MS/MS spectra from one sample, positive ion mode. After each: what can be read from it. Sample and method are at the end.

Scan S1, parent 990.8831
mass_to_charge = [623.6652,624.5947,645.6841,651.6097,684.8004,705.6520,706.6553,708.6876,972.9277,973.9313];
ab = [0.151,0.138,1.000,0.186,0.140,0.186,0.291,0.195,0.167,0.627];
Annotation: Ion formula probably C65H116NO5+. This scan alone may not settle the call. It comes off at 72.8 min.

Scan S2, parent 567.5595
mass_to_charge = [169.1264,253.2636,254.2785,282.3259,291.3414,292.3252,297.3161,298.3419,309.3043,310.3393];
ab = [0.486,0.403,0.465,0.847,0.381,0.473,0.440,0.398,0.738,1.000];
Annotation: Ion formula probably C39H71N2+. This scan alone may not settle the call. It comes off at 73.0 min.

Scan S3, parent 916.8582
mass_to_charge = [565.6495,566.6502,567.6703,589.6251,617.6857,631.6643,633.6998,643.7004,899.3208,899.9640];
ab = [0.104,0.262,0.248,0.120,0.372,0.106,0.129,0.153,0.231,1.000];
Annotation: Ion formula probably C59H112NO5+. The selected precursor is its M+2 isotope peak. It comes off at 72.9 min.

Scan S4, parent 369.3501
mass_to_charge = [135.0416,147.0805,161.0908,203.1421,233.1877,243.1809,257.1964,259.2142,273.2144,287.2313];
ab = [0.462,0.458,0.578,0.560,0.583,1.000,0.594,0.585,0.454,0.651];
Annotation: Composition C27H45+; not identified further. This scan alone may not settle the call. Some main peaks are unassigned, so the spectrum may be mixed. It comes off at 73.2 min.

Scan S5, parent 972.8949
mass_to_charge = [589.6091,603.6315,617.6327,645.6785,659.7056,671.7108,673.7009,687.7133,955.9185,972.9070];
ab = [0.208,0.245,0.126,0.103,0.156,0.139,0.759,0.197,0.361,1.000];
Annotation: Ion formula probably C62H118NO6+. This scan alone may not settle the call. It comes off at 72.9 min.

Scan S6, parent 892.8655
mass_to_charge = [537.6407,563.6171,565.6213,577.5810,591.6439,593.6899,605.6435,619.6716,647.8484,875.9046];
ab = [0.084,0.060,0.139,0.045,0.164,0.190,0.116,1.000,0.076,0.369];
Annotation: Ion formula probably C57H114NO5+. This scan alone may not settle the call. It comes off at 73.5 min.

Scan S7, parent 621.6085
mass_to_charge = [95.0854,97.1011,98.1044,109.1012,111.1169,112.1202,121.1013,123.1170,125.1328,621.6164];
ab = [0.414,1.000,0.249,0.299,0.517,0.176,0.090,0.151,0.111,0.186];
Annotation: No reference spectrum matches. Formula: undetermined. Fragments with one fitting formula: 125.1328 C9H17+, 123.1170 C9H15+, 121.1013 C9H13+, 111.1169 C8H15+, 109.1012 C8H13+, 97.1011 C7H13+, 95.0854 C7H11+. It comes off at 73.6 min.

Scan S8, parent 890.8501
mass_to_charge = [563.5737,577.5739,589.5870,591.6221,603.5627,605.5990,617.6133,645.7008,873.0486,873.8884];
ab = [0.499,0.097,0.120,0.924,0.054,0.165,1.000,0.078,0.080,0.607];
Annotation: Ion formula probably C57H112NO5+. This scan alone may not settle the call. It comes off at 72.9 min.

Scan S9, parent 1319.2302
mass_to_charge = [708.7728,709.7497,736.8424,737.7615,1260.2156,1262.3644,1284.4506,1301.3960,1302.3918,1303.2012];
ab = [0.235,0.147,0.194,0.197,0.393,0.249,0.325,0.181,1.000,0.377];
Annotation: Ion formula probably C90H160NO4+. This ion alone may not settle the call. Some main peaks are unassigned, so the spectrum may be mixed. It comes off at 73.3 min.

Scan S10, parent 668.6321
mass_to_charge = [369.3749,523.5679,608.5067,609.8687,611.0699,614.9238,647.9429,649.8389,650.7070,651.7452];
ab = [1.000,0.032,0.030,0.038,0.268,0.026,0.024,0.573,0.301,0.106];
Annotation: Ion formula probably C45H82NO2+. It comes off at 73.2 min.

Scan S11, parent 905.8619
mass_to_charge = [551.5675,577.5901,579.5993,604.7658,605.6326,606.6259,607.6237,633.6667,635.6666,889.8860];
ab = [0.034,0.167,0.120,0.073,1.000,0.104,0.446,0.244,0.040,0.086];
assignment = ["","C39H77O2+","","","C40H81N2O+","","","C42H85N2O+","",""]
Annotation: Ion formula probably C57H113N2O5+. This scan alone may not settle the call. (p = 0.73). It comes off at 73.0 min.

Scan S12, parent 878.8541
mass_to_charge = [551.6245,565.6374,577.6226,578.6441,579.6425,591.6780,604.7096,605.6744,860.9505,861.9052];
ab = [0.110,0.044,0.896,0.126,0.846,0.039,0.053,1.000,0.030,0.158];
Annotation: Ion formula probably C56H112NO5+. This scan alone may not settle the call. It comes off at 73.3 min.

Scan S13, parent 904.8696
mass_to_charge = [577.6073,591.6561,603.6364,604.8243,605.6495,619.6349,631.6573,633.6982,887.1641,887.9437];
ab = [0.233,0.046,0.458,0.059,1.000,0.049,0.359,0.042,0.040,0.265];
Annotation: Ion formula probably C58H114NO5+. This scan alone may not settle the call. It comes off at 73.3 min.

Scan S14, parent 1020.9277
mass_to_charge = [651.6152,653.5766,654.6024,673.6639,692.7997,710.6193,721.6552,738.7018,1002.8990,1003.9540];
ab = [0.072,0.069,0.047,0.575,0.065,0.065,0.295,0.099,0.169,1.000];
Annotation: Ion formula probably C67H122NO5+. This scan alone may not settle the call. It comes off at 73.5 min.

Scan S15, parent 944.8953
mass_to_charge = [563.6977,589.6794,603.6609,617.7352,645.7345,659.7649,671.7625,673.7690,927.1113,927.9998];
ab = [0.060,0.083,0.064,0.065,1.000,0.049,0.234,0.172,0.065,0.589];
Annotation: Ion formula probably C61H118NO5+. This scan alone may not settle the call. It comes off at 73.5 min.

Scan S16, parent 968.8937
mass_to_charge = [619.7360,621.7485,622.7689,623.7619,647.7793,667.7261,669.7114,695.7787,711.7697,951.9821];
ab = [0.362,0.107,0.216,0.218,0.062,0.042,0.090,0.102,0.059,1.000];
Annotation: Ion formula probably C63H118NO5+. This scan alone may not settle the call. It comes off at 73.4 min.

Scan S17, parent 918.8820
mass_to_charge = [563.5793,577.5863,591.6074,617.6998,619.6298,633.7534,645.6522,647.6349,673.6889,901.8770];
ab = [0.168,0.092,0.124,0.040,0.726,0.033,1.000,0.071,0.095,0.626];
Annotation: Ion formula probably C59H116NO5+. This scan alone may not settle the call. It comes off at 73.5 min.

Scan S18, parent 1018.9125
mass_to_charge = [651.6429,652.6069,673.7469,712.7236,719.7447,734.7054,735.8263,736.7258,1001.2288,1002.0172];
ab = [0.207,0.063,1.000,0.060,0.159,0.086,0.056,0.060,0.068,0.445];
assignment = ["C46H83O+","","","","C52H95+","C47H92NO4+","","","",""]
Annotation: Ion formula probably C67H120NO5+. (p = 0.56). It comes off at 73.3 min.

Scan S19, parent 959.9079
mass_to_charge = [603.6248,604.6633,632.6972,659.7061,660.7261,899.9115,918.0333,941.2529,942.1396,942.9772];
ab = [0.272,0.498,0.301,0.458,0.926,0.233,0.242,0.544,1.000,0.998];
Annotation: Ion formula probably C61H119N2O5+. This ion alone may not settle the call. It comes off at 73.6 min.

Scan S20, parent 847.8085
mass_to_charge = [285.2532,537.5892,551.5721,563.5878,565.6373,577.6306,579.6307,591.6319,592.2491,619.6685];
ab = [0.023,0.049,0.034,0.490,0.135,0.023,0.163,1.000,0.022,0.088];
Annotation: Ion formula probably C55H107O5+. This scan alone may not settle the call. It comes off at 73.0 min.

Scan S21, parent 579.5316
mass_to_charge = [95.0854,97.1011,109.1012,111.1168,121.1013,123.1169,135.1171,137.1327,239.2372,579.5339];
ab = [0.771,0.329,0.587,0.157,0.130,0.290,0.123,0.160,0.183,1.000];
assignment = ["C7H11+","C7H13+","C8H13+","C8H15+","C9H13+","C9H15+","C10H15+","C10H17+","C16H31O+","precursor"]
Annotation: Ion formula probably C37H71O4+. It comes off at 73.1 min.

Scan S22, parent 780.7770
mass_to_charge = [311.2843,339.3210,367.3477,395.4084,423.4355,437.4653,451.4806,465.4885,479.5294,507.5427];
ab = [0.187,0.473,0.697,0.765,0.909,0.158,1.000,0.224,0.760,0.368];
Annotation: Ion formula probably C50H102NO4+. This scan alone may not settle the call. Some main peaks are unassigned, so the spectrum may be mixed. It comes off at 73.2 min.

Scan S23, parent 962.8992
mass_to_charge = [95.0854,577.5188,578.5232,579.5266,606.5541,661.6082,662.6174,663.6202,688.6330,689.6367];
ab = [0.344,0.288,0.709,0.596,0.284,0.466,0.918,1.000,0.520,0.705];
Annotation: Ion formula probably C61H118NO6+. The selected precursor is its M+2 isotope peak. It comes off at 73.1 min.

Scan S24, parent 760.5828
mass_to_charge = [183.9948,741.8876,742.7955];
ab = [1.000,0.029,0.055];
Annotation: Probably PC 34:1, C42H82NO8P, as [M+H]+. (p = 0.80). It comes off at 73.4 min.

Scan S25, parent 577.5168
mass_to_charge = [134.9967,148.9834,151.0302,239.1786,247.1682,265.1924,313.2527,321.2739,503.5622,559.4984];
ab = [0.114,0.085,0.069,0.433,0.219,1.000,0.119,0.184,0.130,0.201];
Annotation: Ion formula probably C37H69O4+. This scan alone may not settle the call. It comes off at 73.6 min.

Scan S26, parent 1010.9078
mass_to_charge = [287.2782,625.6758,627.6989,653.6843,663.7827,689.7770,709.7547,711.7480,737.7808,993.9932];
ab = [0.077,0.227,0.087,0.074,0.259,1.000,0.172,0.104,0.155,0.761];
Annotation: Ion formula probably C65H120NO6+. This scan alone may not settle the call. It comes off at 73.1 min.

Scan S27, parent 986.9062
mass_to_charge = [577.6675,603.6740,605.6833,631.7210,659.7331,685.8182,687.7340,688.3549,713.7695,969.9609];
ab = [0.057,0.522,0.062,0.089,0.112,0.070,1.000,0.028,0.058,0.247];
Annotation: Composition C63H120NO6+; not identified further. This scan alone may not settle the call. It comes off at 73.1 min.

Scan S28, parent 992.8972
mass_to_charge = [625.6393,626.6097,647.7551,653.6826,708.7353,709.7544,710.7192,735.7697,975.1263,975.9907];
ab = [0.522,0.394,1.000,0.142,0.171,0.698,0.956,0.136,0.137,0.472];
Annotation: Ion formula probably C65H118NO5+. This scan alone may not settle the call. It comes off at 73.2 min.

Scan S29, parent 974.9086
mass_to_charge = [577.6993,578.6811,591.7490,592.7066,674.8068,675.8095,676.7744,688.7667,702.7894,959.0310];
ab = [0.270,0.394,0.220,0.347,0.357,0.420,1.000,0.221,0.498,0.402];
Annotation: Ion formula probably C62H120NO6+. It comes off at 73.4 min.

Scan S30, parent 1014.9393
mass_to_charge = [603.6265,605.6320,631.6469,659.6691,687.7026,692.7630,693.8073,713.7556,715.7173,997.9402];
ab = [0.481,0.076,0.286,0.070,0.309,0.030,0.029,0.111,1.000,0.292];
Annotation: Composition C65H124NO6+; not identified further. It comes off at 73.6 min.

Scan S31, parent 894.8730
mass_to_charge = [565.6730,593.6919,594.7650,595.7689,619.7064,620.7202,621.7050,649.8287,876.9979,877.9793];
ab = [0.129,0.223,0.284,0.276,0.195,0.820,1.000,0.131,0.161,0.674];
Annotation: Ion formula probably C57H114NO5+. The selected precursor is its M+2 isotope peak. It comes off at 73.5 min.

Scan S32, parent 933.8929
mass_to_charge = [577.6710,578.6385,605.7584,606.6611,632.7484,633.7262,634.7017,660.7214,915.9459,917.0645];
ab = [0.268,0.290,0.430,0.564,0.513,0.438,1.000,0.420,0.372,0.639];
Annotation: Ion formula probably C59H117N2O5+. This scan alone may not settle the call. It comes off at 73.6 min.

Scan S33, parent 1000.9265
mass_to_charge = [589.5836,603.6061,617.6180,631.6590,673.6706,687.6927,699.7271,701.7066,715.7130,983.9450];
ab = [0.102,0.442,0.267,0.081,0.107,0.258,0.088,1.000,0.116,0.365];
assignment = ["","C41H79O2+","","","","","","","",""]
Annotation: Ion formula probably C64H122NO6+. This scan alone may not settle the call. (p = 0.72). It comes off at 73.4 min.

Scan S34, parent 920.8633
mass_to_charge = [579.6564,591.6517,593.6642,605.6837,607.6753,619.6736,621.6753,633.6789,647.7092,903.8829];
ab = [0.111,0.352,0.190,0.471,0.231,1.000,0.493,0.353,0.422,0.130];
assignment = ["","","","","C42H87O+","C43H87O+","","","C45H91O+",""]
Annotation: Ion formula probably C58H114NO6+. This scan alone may not settle the call. (p = 0.86). It comes off at 72.8 min.

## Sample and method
Organism or sample type: Homo sapiens
MS platform: LTQ Orbitrap Velos
Sample: time: 12 hours; material: Calu-3 2B4 cells; treatment: MERS-CoV delta4b mutant infection; method: lipidomics, positive mode
Project: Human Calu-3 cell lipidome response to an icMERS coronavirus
